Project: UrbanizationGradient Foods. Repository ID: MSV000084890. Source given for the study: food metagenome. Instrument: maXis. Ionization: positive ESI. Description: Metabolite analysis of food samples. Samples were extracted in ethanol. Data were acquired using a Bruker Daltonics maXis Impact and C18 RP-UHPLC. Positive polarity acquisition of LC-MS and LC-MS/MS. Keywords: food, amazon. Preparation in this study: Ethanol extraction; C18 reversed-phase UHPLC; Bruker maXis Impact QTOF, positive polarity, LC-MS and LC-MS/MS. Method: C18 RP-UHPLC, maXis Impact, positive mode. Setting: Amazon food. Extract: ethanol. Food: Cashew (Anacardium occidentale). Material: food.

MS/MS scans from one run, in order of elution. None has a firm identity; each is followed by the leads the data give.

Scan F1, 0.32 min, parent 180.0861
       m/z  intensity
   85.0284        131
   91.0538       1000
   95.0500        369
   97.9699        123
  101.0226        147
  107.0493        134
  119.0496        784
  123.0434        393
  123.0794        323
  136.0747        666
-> Formula: undetermined. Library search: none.

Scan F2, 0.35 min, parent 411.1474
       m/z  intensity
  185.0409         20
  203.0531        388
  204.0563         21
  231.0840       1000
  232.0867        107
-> Neutral losses: C6H12O6 to 231.0840. Ranked ion formulas (unconfirmed): C20H27O7S+ (94% of fragment height). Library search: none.

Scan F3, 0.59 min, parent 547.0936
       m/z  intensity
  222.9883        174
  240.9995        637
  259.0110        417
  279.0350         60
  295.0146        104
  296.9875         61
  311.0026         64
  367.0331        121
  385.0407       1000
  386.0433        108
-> Neutral losses: C6H10O5 to 385.0407, C12H20O10 to 222.9883. Formula: undetermined. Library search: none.

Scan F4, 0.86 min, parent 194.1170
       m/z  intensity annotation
  107.0490        360 C7H7O+ (C4H9NO lost)
  135.0433       1000 C8H7O2+ (C3H9N lost)
  136.0475        102
-> Ion formula C11H16NO2+; adduct and structure open. Estimated probability 0.99.

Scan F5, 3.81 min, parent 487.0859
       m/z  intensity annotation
   98.9739         30
  131.0494         38   C9H7O+
  167.0348         31
  185.0419        416 C6H10NaO5+
  186.0478         59
  324.0217        250 C15H9NaO7+•
  325.0300        299 C15H10NaO7+ (C6H10O5 lost)
  327.0403         34
  333.0966         32 C17H17O7+ (C4H3NaO5 lost)
  487.0828       1000 C21H20NaO12+ (precursor)
-> Tentatively Hyperoside, O=c1c(OC2OC(CO)C(O)C(O)C2O)c(-c2ccc(O)c(O)c2)oc2cc(O)cc(O)c12 or a related isomer (C21H20O12, [M+Na]+). Class: Flavonoids. Estimated probability 0.64.
Ranked candidates for C21H20O12 [M+Na]+: Hyperoside, O=c1c(OC2OC(CO)C(O)C(O)C2O)c(-c2ccc(O)c(O)c2)oc2cc(O)cc(O)c12, p=0.64; Isoquercitroside, O=c1c(OC2OC(C(O)CO)C(O)C2O)c(-c2ccc(O)c(O)c2)oc2cc(O)cc(O)c12, p=0.08; something else, p=0.28

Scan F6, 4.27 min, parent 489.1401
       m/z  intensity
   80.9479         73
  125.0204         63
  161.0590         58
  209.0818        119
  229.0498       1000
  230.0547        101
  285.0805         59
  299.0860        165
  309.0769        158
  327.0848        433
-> Neutral losses: C6H10O5 to 327.0848, C6H12O6 to 309.0769. Formula: undetermined. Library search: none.

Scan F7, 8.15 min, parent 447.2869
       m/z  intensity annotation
   98.9840        461   H4O4P+
  101.0602         74  C5H9O2+
  123.0421         68
  123.0811        138
  139.0724        140
  155.0105       1000 C3H8O5P+
  157.0130         84
  183.0403        380 C5H12O5P+
  389.2984         72
  445.3312         70
-> Tentatively the lipid LPA 20:1 (C23H45O7P, [M+H-H2O]+). Another ion of the same compound would help confirm this. Estimated probability 0.55.

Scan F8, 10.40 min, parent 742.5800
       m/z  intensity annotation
  250.2531        136 C17H32N+
  262.2530       1000 C18H32N+
  263.2565        217
  280.2646        112
  299.0619        115
  544.5081        252 C36H66NO2+ (C6H14O7 lost)
  562.5205        195 C36H68NO3+ (C6H12O6 lost)
  601.5192        723 C39H69O4+ (C3H11NO5 lost)
  602.5226        288
  603.5248        115
-> Ion C42H80NO9+, likely [M+H]+ of C42H79NO9; structure open. Class: Sphingolipids. Estimated probability 0.94.

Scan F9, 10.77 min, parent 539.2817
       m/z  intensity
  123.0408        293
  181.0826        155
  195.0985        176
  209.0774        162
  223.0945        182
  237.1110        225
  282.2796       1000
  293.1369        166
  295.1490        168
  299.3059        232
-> Formula: undetermined. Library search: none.

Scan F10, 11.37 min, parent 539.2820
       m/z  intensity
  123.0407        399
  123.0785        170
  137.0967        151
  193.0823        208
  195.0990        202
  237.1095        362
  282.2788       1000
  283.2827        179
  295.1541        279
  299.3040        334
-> Formula: undetermined. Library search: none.

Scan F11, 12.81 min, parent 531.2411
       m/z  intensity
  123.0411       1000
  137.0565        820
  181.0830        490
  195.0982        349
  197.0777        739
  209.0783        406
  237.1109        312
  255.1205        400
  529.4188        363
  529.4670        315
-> Ranked ion formulas (unconfirmed): C23H40NaO12+ (82% of fragment height). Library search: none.
